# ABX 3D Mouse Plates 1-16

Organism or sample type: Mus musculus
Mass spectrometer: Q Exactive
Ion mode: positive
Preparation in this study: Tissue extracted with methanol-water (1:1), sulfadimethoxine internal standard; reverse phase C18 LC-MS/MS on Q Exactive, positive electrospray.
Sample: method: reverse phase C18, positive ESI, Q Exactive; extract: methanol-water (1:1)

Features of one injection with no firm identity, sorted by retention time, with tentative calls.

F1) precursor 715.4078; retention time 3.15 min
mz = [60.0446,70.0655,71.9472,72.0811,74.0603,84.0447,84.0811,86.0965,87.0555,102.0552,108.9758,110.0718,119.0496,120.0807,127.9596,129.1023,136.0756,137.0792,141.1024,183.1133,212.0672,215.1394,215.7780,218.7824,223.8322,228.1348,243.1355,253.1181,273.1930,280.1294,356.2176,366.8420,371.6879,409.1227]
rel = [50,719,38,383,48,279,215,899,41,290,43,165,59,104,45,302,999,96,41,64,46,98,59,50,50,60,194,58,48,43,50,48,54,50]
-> Small ions: 136.0756 C8H10NO+, 129.1023 C6H13N2O+, 120.0807 C8H10N+, 110.0718 C5H8N3+, 102.0552 C4H8NO2+, 86.0965 C5H12N+, 84.0811 C5H10N+, 84.0447 C4H6NO+, 72.0811 C4H10N+, 70.0655 C4H8N+, 60.0446 C2H6NO+. No formula scored well. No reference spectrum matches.

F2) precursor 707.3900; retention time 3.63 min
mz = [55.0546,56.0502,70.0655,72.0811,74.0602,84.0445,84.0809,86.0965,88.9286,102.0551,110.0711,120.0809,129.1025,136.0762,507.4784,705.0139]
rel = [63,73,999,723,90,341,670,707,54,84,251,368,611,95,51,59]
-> Small ions: 136.0762 C8H10NO+, 129.1025 C6H13N2O+, 120.0809 C8H10N+, 110.0711 C5H8N3+, 102.0551 C4H8NO2+, 86.0965 C5H12N+, 84.0809 C5H10N+, 84.0445 C4H6NO+, 74.0602 C3H8NO+, 72.0811 C4H10N+, 70.0655 C4H8N+, 55.0546 C4H7+. Ranked ion formulas (unconfirmed): C40H55N2O9+ 0.27. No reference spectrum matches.

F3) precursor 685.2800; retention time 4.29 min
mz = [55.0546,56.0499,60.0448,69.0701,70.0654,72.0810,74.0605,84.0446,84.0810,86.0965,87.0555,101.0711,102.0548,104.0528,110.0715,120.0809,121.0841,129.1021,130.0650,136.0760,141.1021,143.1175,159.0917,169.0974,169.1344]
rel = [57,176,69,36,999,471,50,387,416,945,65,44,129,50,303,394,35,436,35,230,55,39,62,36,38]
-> Small ions: 159.0917 C10H11N2+, 141.1021 C7H13N2O+, 136.0760 C8H10NO+, 129.1021 C6H13N2O+, 120.0809 C8H10N+, 110.0715 C5H8N3+, 102.0548 C4H8NO2+, 87.0555 C3H7N2O+, 86.0965 C5H12N+, 84.0810 C5H10N+, 84.0446 C4H6NO+, 74.0605 C3H8NO+, 72.0810 C4H10N+, 70.0654 C4H8N+, 60.0448 C2H6NO+, 56.0499 C3H6N+, 55.0546 C4H7+. Ranked ion formulas (unconfirmed): C36H41N6O6S+ 0.10. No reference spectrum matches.

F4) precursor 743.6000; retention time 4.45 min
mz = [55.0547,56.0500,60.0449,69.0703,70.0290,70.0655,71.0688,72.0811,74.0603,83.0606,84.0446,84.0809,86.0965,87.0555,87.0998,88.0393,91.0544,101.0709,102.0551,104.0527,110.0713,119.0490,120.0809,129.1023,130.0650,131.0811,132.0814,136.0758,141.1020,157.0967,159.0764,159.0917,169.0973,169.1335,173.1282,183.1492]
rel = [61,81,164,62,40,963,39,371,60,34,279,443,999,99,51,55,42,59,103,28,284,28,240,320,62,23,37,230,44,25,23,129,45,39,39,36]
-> Small ions: 159.0917 C10H11N2+, 136.0758 C8H10NO+, 130.0650 C9H8N+, 129.1023 C6H13N2O+, 120.0809 C8H10N+, 110.0713 C5H8N3+, 102.0551 C4H8NO2+, 101.0709 C4H9N2O+, 88.0393 C3H6NO2+, 87.0555 C3H7N2O+, 86.0965 C5H12N+, 84.0809 C5H10N+, 84.0446 C4H6NO+, 74.0603 C3H8NO+, 72.0811 C4H10N+, 70.0655 C4H8N+, 69.0703 C5H9+, 60.0449 C2H6NO+, 56.0500 C3H6N+, 55.0547 C4H7+. No formula scored well. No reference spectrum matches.

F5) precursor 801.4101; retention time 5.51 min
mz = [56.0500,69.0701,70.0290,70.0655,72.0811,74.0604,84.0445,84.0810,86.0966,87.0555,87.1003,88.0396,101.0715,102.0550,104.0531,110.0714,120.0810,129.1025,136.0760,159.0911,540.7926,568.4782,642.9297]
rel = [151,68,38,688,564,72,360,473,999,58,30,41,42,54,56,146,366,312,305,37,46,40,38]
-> Small ions: 136.0760 C8H10NO+, 129.1025 C6H13N2O+, 120.0810 C8H10N+, 110.0714 C5H8N3+, 102.0550 C4H8NO2+, 87.0555 C3H7N2O+, 86.0966 C5H12N+, 84.0810 C5H10N+, 84.0445 C4H6NO+, 74.0604 C3H8NO+, 72.0811 C4H10N+, 70.0655 C4H8N+, 69.0701 C5H9+, 56.0500 C3H6N+. No formula scored well. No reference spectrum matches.

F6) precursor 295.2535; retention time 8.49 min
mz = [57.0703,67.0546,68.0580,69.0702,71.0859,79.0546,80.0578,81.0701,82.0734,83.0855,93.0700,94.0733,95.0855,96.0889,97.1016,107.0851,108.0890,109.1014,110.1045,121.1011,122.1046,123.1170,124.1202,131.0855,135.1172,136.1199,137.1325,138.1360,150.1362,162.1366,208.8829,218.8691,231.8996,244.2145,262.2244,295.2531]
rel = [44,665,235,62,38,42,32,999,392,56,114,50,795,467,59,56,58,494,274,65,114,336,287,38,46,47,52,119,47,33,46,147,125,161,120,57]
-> Small ions: 95.0855 C7H11+, 93.0700 C7H9+, 83.0855 C6H11+, 81.0701 C6H9+, 69.0702 C5H9+, 67.0546 C5H7+. No formula scored well. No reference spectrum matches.

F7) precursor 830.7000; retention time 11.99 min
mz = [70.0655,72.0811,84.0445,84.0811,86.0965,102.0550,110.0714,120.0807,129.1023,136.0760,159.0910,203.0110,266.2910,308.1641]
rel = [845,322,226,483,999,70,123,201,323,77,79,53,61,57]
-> Small ions: 136.0760 C8H10NO+, 129.1023 C6H13N2O+, 120.0807 C8H10N+, 110.0714 C5H8N3+, 102.0550 C4H8NO2+, 86.0965 C5H12N+, 84.0811 C5H10N+, 84.0445 C4H6NO+, 72.0811 C4H10N+, 70.0655 C4H8N+. No formula scored well. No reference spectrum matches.
